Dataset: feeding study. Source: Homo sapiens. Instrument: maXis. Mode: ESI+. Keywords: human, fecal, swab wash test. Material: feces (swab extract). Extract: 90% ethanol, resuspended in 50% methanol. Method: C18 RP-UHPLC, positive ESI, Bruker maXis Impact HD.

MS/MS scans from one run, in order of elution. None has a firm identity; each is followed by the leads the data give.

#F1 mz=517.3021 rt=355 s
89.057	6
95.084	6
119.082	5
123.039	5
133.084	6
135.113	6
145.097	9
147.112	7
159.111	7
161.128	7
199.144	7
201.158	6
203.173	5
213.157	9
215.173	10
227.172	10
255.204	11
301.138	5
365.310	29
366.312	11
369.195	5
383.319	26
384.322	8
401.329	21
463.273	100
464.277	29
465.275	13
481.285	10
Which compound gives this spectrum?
Small ions: 147.112 C6H15N2O2+, 145.097 C6H13N2O2+, 135.113 C5H15N2O2+.

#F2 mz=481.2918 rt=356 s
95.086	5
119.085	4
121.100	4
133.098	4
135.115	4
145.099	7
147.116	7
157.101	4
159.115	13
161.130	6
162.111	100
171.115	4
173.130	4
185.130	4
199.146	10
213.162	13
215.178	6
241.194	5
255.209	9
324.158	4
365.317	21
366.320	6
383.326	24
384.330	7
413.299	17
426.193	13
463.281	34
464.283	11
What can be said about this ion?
Mass differences fit H2O to 463.281. Small ions: 95.086 C7H11+.

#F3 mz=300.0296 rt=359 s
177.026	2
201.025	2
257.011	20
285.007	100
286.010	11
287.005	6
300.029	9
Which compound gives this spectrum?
Tentative formulas, best first: C10H10N3O6S+ (75% of fragment height).
